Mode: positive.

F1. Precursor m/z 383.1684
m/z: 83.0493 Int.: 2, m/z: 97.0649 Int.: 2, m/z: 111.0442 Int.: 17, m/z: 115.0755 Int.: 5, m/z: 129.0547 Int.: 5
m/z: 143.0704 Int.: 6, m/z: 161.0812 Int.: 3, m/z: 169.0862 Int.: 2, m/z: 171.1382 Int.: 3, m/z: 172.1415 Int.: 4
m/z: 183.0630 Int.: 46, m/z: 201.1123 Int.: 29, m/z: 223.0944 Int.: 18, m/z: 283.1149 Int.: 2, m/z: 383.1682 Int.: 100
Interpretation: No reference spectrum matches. No confident formula. By mass alone: 171.1382 C10H19O2+, 161.0812 C7H13O4+, 143.0704 C7H11O3+, 129.0547 C6H9O3+, 115.0755 C6H11O2+, 111.0442 C6H7O2+. tR 9.2 min.

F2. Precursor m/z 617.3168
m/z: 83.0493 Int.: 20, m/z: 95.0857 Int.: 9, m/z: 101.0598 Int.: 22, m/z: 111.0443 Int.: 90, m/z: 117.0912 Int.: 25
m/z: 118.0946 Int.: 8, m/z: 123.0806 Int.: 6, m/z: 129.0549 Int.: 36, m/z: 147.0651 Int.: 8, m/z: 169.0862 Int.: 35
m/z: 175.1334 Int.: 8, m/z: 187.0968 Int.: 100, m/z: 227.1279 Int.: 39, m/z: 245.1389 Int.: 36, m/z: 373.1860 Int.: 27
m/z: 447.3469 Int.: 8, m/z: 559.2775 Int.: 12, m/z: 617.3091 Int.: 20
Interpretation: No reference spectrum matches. No confident formula. By mass alone: 129.0549 C6H9O3+, 123.0806 C8H11O+, 117.0912 C6H13O2+, 111.0443 C6H7O2+, 101.0598 C5H9O2+, 95.0857 C7H11+, 83.0493 C5H7O+. tR 9.2 min.

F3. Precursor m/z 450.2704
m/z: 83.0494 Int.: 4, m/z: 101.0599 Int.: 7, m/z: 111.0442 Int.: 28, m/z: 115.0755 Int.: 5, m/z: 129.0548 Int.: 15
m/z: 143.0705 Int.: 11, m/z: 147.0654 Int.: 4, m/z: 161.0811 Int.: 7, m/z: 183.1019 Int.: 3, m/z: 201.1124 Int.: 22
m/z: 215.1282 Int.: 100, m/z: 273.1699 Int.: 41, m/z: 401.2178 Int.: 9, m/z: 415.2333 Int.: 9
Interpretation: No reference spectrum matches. No confident formula. By mass alone: 161.0811 C7H13O4+, 143.0705 C7H11O3+, 129.0548 C6H9O3+, 111.0442 C6H7O2+, 101.0599 C5H9O2+. tR 9.2 min.

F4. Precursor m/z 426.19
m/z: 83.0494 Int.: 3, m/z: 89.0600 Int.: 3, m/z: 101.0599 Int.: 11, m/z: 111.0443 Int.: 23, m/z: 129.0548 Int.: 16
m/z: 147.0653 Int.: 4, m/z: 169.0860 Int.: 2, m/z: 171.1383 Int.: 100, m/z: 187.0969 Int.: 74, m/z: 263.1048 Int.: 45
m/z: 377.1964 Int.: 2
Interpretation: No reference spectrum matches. No confident formula. By mass alone: 171.1383 C10H19O2+, 129.0548 C6H9O3+, 111.0443 C6H7O2+, 101.0599 C5H9O2+. tR 9.2 min.

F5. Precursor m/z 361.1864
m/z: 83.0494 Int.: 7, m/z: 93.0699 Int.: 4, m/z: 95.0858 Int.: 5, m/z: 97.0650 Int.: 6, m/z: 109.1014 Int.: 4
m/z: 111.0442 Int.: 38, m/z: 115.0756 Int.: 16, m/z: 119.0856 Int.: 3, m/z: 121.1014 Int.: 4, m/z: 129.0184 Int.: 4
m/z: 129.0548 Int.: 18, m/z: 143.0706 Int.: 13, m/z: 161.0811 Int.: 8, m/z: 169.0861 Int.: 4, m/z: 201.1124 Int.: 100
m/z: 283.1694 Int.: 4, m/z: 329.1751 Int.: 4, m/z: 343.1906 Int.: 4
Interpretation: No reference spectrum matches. No confident formula. By mass alone: 161.0811 C7H13O4+, 143.0706 C7H11O3+, 129.0548 C6H9O3+, 115.0756 C6H11O2+, 111.0442 C6H7O2+, 97.0650 C6H9O+, 83.0494 C5H7O+. tR 9.2 min.

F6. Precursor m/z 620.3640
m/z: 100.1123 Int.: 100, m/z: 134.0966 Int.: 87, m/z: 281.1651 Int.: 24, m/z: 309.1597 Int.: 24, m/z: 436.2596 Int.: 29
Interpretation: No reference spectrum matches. No confident formula. By mass alone: 134.0966 C9H12N+, 100.1123 C6H14N+. tR 9.2 min.

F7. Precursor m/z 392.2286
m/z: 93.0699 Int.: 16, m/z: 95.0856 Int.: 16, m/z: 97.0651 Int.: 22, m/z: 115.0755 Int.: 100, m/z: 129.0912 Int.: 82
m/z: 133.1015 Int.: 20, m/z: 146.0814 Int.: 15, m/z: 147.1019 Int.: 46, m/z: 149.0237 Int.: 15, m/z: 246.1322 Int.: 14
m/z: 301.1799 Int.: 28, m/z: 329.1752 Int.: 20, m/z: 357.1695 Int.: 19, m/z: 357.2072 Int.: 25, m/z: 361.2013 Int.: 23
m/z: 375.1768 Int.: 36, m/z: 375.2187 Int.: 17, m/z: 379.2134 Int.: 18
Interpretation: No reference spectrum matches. No confident formula. By mass alone: 147.1019 C7H15O3+, 146.0814 C6H12NO3+, 133.1015 C10H13+, 129.0912 C7H13O2+, 115.0755 C6H11O2+, 97.0651 C6H9O+, 95.0856 C7H11+, 93.0699 C7H9+. tR 9.2 min.

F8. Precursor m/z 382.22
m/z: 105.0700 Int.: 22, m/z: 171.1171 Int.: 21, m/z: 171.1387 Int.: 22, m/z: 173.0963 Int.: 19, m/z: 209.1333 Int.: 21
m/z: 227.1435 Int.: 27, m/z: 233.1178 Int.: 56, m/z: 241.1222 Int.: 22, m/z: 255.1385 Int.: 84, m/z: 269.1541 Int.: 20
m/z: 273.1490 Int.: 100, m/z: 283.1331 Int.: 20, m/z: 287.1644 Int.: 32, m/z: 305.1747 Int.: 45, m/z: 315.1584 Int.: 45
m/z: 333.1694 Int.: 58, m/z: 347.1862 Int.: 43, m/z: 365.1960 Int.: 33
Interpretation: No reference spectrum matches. No confident formula. By mass alone: 171.1387 C10H19O2+, 171.1171 C13H15+, 105.0700 C8H9+. tR 9.2 min.

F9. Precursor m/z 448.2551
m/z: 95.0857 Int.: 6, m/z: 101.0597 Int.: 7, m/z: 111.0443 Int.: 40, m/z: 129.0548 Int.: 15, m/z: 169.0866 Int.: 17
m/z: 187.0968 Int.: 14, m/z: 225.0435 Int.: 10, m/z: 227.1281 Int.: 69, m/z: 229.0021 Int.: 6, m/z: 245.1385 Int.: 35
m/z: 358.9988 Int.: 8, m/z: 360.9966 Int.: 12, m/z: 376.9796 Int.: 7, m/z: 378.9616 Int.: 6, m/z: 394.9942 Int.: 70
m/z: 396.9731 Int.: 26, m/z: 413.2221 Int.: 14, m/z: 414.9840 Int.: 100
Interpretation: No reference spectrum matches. No confident formula. By mass alone: 169.0866 C9H13O3+, 129.0548 C6H9O3+, 111.0443 C6H7O2+, 101.0597 C5H9O2+, 95.0857 C7H11+. tR 9.2 min.

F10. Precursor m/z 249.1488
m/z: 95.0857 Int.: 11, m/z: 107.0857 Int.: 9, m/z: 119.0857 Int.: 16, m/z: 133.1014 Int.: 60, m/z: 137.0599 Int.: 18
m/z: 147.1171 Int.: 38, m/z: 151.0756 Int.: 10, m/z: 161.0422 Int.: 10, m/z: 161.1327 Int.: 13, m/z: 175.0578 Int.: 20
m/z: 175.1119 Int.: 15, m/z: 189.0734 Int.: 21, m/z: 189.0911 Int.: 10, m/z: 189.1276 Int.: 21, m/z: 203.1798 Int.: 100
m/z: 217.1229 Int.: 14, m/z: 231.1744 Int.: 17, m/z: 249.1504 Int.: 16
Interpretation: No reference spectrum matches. No confident formula. By mass alone: 161.1327 C12H17+, 151.0756 C9H11O2+, 147.1171 C11H15+, 133.1014 C10H13+, 119.0857 C9H11+, 107.0857 C8H11+, 95.0857 C7H11+. tR 9.2 min.

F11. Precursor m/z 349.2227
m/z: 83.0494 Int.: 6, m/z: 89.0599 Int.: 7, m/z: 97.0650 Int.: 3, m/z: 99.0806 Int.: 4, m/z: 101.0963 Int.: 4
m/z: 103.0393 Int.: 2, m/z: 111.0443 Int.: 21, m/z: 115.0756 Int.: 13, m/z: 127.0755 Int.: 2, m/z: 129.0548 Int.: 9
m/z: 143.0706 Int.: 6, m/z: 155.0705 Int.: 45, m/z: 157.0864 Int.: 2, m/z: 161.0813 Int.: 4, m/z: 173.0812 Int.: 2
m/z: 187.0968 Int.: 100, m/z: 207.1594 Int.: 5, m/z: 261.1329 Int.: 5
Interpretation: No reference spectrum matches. No confident formula. By mass alone: 143.0706 C7H11O3+, 129.0548 C6H9O3+, 115.0756 C6H11O2+, 111.0443 C6H7O2+, 89.0599 C4H9O2+, 83.0494 C5H7O+. tR 9.3 min.

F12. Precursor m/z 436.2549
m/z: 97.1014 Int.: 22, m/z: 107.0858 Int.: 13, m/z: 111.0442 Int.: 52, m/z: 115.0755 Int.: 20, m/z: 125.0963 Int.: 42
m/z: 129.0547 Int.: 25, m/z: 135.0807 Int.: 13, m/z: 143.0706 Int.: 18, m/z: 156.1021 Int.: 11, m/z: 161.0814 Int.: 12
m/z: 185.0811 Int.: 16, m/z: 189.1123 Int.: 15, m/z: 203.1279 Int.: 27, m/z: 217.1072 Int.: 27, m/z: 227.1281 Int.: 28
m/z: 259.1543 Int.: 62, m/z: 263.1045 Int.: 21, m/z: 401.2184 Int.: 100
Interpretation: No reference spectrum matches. No confident formula. By mass alone: 161.0814 C7H13O4+, 156.1021 C8H14NO2+, 143.0706 C7H11O3+, 135.0807 C9H11O+, 129.0547 C6H9O3+, 125.0963 C8H13O+, 115.0755 C6H11O2+, 111.0442 C6H7O2+, 107.0858 C8H11+, 97.1014 C7H13+. tR 9.3 min.

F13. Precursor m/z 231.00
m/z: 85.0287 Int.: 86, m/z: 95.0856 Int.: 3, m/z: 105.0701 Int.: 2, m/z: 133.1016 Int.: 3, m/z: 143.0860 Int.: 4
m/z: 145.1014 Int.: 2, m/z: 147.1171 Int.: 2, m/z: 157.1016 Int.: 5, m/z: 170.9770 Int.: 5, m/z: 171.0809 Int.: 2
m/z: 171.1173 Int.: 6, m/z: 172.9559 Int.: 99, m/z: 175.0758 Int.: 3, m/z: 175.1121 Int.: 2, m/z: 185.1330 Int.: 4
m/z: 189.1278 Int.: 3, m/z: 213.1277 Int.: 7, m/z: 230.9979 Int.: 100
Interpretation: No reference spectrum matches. No confident formula. tR 9.3 min.

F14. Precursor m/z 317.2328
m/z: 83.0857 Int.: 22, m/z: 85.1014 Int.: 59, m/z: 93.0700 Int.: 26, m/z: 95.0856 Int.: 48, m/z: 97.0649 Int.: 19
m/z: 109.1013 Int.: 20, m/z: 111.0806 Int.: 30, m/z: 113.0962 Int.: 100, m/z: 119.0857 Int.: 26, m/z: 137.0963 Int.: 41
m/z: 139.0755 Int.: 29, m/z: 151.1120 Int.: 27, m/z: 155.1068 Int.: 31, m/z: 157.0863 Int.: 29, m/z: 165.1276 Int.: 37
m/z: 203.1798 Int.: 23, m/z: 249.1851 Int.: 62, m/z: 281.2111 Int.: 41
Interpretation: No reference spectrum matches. No confident formula. By mass alone: 157.0863 C8H13O3+, 155.1068 C9H15O2+, 113.0962 C7H13O+, 111.0806 C7H11O+, 109.1013 C8H13+, 97.0649 C6H9O+, 95.0856 C7H11+, 93.0700 C7H9+, 85.1014 C6H13+, 83.0857 C6H11+. tR 9.3 min.

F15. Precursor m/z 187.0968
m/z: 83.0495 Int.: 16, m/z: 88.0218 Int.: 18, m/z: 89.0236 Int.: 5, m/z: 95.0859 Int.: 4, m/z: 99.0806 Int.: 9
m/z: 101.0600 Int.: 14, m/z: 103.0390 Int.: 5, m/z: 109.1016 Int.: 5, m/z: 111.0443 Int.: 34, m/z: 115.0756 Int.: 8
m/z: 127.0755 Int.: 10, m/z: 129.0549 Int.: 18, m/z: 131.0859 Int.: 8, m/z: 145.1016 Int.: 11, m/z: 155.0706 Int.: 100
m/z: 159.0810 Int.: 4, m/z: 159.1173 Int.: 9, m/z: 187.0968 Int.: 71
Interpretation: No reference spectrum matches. No confident formula. By mass alone: 155.0706 C8H11O3+, 129.0549 C6H9O3+, 127.0755 C7H11O2+, 115.0756 C6H11O2+, 111.0443 C6H7O2+, 103.0390 C4H7O3+, 101.0600 C5H9O2+, 99.0806 C6H11O+, 83.0495 C5H7O+. tR 9.3 min.

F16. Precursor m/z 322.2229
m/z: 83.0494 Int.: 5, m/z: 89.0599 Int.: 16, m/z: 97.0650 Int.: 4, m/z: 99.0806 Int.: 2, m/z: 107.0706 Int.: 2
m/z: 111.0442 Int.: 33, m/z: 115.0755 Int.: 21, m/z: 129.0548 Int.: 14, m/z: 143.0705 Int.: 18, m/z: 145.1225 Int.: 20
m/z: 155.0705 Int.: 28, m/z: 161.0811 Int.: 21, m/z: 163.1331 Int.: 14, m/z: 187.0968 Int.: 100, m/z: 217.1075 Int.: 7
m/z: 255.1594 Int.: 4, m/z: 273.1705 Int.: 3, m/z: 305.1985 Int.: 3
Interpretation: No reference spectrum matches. No confident formula. By mass alone: 163.1331 C8H19O3+, 161.0811 C7H13O4+, 145.1225 C8H17O2+, 115.0755 C6H11O2+, 111.0442 C6H7O2+, 89.0599 C4H9O2+. Commonly read as 89.0599 (polyethylene glycol unit), though other structures fit. tR 9.3 min.

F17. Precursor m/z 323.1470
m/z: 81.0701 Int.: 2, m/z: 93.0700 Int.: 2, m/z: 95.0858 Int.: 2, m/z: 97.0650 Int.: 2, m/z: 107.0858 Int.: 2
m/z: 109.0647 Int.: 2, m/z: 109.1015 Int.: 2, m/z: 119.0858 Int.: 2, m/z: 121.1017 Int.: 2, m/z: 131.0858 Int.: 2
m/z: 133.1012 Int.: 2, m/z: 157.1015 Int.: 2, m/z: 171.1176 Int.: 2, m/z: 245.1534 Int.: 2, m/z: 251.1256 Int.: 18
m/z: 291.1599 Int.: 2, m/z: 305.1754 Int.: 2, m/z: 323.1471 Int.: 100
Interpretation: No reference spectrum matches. No confident formula. By mass alone: 171.1176 C13H15+, 157.1015 C12H13+, 133.1012 C10H13+, 131.0858 C10H11+, 121.1017 C9H13+, 119.0858 C9H11+, 109.1015 C8H13+, 109.0647 C7H9O+, 107.0858 C8H11+, 97.0650 C6H9O+, 95.0858 C7H11+, 93.0700 C7H9+, 81.0701 C6H9+. tR 9.4 min.

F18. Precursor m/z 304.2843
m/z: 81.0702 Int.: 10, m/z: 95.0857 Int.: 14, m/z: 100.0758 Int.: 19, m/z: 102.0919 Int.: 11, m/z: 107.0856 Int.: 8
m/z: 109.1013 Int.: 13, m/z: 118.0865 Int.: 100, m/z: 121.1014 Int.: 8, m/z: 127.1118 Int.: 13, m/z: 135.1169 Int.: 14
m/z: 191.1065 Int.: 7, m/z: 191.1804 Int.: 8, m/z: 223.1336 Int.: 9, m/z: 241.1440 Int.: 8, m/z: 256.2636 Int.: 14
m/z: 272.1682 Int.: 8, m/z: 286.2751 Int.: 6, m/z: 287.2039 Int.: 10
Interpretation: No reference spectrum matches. No confident formula. By mass alone: 118.0865 C5H12NO2+, 102.0919 C5H12NO+, 100.0758 C5H10NO+, 95.0857 C7H11+, 81.0702 C6H9+. tR 9.4 min.

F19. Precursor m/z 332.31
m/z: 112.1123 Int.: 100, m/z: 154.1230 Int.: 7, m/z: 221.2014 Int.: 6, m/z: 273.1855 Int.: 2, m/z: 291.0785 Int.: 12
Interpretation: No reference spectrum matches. No confident formula. By mass alone: 112.1123 C7H14N+. tR 9.4 min.

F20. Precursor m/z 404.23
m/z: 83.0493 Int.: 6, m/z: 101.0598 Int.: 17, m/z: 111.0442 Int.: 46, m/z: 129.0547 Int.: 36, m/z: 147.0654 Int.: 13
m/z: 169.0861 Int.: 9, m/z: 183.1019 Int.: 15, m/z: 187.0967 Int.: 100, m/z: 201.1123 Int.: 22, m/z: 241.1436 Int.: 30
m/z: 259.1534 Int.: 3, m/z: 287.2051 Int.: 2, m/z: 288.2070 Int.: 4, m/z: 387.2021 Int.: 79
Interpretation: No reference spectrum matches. No confident formula. By mass alone: 147.0654 C6H11O4+, 129.0547 C6H9O3+, 111.0442 C6H7O2+, 101.0598 C5H9O2+, 83.0493 C5H7O+. tR 9.5 min.

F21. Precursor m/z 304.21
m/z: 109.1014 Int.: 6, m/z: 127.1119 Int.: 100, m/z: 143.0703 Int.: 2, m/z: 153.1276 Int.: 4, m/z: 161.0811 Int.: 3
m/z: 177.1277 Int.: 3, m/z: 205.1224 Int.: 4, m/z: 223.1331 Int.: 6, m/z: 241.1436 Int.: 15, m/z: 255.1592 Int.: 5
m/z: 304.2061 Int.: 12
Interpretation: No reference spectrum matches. No confident formula. By mass alone: 109.1014 C8H13+. tR 9.5 min.

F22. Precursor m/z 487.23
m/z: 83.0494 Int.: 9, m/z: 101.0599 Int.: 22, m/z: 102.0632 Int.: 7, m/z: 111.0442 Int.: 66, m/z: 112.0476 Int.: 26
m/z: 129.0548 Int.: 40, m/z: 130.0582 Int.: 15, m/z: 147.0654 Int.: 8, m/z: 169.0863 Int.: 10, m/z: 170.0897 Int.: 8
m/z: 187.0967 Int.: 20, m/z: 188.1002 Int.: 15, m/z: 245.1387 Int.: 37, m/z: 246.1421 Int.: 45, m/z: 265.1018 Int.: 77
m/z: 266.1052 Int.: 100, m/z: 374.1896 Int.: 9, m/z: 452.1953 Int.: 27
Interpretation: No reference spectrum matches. No confident formula. By mass alone: 169.0863 C9H13O3+, 147.0654 C6H11O4+, 129.0548 C6H9O3+, 111.0442 C6H7O2+, 101.0599 C5H9O2+, 83.0494 C5H7O+. tR 9.5 min.

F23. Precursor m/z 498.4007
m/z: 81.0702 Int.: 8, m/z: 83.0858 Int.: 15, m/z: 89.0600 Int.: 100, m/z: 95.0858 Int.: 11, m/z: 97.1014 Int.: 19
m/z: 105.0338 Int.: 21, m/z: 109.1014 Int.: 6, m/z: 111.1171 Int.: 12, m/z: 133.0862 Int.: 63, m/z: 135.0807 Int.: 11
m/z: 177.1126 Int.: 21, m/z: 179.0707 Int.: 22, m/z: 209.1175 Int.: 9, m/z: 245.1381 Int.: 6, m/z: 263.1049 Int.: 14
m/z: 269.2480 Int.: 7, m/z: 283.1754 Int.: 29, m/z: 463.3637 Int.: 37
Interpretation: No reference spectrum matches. No confident formula. By mass alone: 135.0807 C9H11O+, 133.0862 C6H13O3+, 111.1171 C8H15+, 109.1014 C8H13+, 97.1014 C7H13+, 95.0858 C7H11+, 89.0600 C4H9O2+, 83.0858 C6H11+, 81.0702 C6H9+. Commonly read as 133.0862 (polyethylene glycol unit), 89.0600 (polyethylene glycol unit), though other structures fit. tR 9.5 min.

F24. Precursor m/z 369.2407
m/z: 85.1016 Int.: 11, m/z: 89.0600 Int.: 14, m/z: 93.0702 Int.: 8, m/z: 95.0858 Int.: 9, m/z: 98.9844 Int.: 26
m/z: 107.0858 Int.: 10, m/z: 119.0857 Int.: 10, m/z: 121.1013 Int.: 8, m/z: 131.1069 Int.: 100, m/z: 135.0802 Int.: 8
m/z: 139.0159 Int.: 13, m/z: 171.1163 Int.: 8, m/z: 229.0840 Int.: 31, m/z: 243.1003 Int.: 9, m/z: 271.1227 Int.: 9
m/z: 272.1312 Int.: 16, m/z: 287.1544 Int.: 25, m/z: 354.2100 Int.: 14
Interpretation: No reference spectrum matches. No confident formula. By mass alone: 131.1069 C7H15O2+, 121.1013 C9H13+, 119.0857 C9H11+, 107.0858 C8H11+, 95.0858 C7H11+, 93.0702 C7H9+, 89.0600 C4H9O2+, 85.1016 C6H13+. tR 9.5 min.

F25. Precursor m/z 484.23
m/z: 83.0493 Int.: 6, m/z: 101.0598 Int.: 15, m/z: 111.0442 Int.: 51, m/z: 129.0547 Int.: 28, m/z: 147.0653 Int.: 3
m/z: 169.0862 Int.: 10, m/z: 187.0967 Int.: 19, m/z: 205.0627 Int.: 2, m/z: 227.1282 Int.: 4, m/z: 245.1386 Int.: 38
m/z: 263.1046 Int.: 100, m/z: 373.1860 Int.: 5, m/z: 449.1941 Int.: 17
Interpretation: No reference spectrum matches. No confident formula. By mass alone: 129.0547 C6H9O3+, 111.0442 C6H7O2+, 101.0598 C5H9O2+, 83.0493 C5H7O+. tR 9.5 min.

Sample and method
Source given for the study: environmental samples
Mass spectrometer: Q Exactive
Setting: coral reef, Moorea
Extract: solid-phase extraction (PPL)
Material: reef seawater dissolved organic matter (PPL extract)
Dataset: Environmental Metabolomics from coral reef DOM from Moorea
